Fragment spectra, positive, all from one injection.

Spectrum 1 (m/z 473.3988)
strong (>30%): 165.0909 207.1025
medium (5-30%): 147.0817 149.0973 153.0914 161.0912 161.1306 164.0832 166.0943 179.1091 195.0958 208.1057 413.3806 431.3865 473.3948
weak (<5%): 135.0188 430.3881
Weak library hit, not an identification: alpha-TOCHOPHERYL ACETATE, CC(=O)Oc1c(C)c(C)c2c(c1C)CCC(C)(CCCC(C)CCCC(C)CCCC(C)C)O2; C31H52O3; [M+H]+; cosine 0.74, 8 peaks. Formula candidates: C31H53O3+ (44% of fragment height). The first would be C31H52O3 as [M+H]+. Under C31H53O3+: fragments: 431.3865 C29H51O2+, 207.1025 C12H15O3+, 165.0909 C10H13O2+, 153.0914 C9H13O2+. Retention 610 s.

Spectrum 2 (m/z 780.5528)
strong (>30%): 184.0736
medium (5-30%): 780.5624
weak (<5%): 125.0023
Ion C44H79NO8P+, likely [M+H]+ of C44H78NO8P; structure open. Likely class: Glycerophospholipids. A better scan would help confirm this. Estimated probability 0.80. Retention 614 s.
Fragment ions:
  m/z 184.0736 C5H15NO4P+

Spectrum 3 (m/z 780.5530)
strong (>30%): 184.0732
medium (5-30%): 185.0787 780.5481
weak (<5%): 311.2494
Ion C44H79NO8P+, likely [M+H]+ of C44H78NO8P; structure open. Likely class: Glycerophospholipids. Estimated probability 0.90. Retention 615 s.
Fragment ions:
  m/z 780.5481 precursor
  m/z 184.0732 C5H15NO4P+

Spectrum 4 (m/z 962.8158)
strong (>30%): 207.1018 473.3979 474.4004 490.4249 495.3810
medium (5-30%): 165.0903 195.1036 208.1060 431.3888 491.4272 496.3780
[2M+NH4]+ of C31H52O3; a weak lead is alpha-TOCHOPHERYL ACETATE, CC(=O)Oc1c(C)c(C)c2c(c1C)CCC(C)(CCCC(C)CCCC(C)CCCC(C)C)O2 or something close to it. Another ion of the same compound would help confirm this. Estimated probability 0.63. Retention 624 s.
Fragment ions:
  m/z 496.3780 C32H50NO3+
  m/z 495.3810 C33H51O3+
  m/z 490.4249 C31H56NO3+
  m/z 473.3979 C31H53O3+
  m/z 431.3888 C29H51O2+
  m/z 207.1018 C12H15O3+
  m/z 195.1036 C14H13N+•
  m/z 165.0903 C10H13O2+

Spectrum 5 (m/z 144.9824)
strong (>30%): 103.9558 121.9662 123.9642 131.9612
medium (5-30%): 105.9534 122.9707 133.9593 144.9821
Likely inorganic or metal-containing ion. Estimated probability 0.80. Retention 637 s.

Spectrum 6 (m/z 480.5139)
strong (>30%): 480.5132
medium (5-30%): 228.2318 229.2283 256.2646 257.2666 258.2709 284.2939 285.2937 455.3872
Ion C32H66NO+, likely [M+H]+ of C32H65NO; structure open. Retention 656 s.

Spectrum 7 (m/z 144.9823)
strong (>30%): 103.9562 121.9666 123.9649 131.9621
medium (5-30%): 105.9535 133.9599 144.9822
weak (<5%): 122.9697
Likely inorganic or metal-containing ion. Estimated probability 0.80. Retention 666 s.

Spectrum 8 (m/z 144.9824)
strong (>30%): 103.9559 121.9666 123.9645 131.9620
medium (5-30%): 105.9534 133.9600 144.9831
Likely inorganic or metal-containing ion. Estimated probability 0.80. Retention 698 s.

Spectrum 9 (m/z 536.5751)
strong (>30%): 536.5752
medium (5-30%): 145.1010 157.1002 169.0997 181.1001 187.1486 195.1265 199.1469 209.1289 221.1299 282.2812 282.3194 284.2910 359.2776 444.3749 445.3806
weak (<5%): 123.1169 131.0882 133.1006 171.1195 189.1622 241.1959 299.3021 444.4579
Tentative composition C36H74NO+. A better scan would help confirm this. Retention 704 s.

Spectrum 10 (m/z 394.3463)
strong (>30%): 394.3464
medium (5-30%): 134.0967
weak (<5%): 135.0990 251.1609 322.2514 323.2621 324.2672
Likely DODPA, CC(C)(C)CC(C)(C)c1ccc(Nc2ccc(C(C)(C)CC(C)(C)C)cc2)cc1 (C28H43N, [M+H]+). Likely class: Benzene and substituted derivatives. Estimated probability 0.70. Retention 724 s.
Chance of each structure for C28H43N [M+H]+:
  0.70 DODPA, CC(C)(C)CC(C)(C)c1ccc(Nc2ccc(C(C)(C)CC(C)(C)C)cc2)cc1
  0.12 CCCCCC(C)(C)c1ccc(Nc2ccc(C(C)(C)CCCCC)cc2)cc1
  0.04 CCC(C)(C)C(C)(C)c1ccc(Nc2ccc(C(C)(C)C(C)(C)CC)cc2)cc1
  0.14 something else
Fragment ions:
  m/z 394.3464 precursor
  m/z 324.2672 C23H34N+ from *C(C)(C)c1ccc(Nc2ccc(C(C)(C)CC(C)(C)C)cc2)cc1
  m/z 323.2621 C23H33N+•
  m/z 322.2514 C23H32N+ from *C(C)(C)c1ccc(Nc2ccc(C(C)(C)CC(C)(C)C)cc2)cc1
  m/z 134.0967 C9H12N+

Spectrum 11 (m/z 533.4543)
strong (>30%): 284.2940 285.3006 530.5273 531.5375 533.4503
Tentative composition C32H62NaO4+. Another ion of the same compound would help confirm this. Some main peaks are unassigned, so the spectrum may be mixed. Retention 726 s.

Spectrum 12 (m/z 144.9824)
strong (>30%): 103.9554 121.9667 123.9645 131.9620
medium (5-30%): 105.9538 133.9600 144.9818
Likely inorganic or metal-containing ion. Estimated probability 0.80. Retention 729 s.

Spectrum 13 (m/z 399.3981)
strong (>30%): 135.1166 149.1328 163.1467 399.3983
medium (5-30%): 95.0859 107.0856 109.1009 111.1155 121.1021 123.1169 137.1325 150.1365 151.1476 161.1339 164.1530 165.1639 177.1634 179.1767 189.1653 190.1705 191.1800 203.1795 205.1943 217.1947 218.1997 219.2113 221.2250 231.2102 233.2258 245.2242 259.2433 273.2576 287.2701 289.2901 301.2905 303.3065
Tentative composition C29H51+. Estimated probability 0.85. Retention 732 s.
Fragment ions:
  m/z 399.3983 precursor
  m/z 301.2905 C22H37+ (loss of C7H14)
  m/z 289.2901 C21H37+
  m/z 273.2576 C20H33+
  m/z 259.2433 C19H31+
  m/z 233.2258 C17H29+
  m/z 231.2102 C17H27+
  m/z 221.2250 C16H29+
  m/z 219.2113 C16H27+
  m/z 217.1947 C16H25+
  m/z 205.1943 C15H25+
  m/z 203.1795 C15H23+
  m/z 191.1800 C14H23+
  m/z 190.1705 C14H22+•
  m/z 177.1634 C13H21+
  m/z 165.1639 C12H21+
  m/z 151.1476 C11H19+
  m/z 149.1328 C11H17+
  m/z 137.1325 C10H17+
  m/z 135.1166 C10H15+
  m/z 123.1169 C9H15+
  m/z 109.1009 C8H13+
  m/z 107.0856 C8H11+
  m/z 95.0859 C7H11+

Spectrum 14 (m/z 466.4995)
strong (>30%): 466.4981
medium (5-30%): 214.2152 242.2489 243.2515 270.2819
[M+H]+ of C31H63NO; a weak lead is N-tetradecylheptadecanamide, CCCCCCCCCCCCCCCCC(=O)NCCCCCCCCCCCCCC or something close to it. Likely class: Fatty Acyls. Estimated probability 0.61. Retention 734 s.
Chance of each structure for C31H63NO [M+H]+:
  0.61 N-tetradecylheptadecanamide, CCCCCCCCCCCCCCCCC(=O)NCCCCCCCCCCCCCC
  0.39 something else
Fragment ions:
  m/z 466.4981 precursor
  m/z 242.2489 C15H32NO+
  m/z 214.2152 C13H28NO+

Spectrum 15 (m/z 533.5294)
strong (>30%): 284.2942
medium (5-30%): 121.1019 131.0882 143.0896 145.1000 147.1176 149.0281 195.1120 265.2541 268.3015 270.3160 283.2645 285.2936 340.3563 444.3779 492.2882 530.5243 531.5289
Tentative composition C36H69O2+. Some main peaks are unassigned, so the spectrum may be mixed. Retention 735 s.

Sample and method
Instrument: maXis
Study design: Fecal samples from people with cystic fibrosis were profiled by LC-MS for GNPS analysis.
Run type: standard
Dataset: CF Fecal study
MassIVE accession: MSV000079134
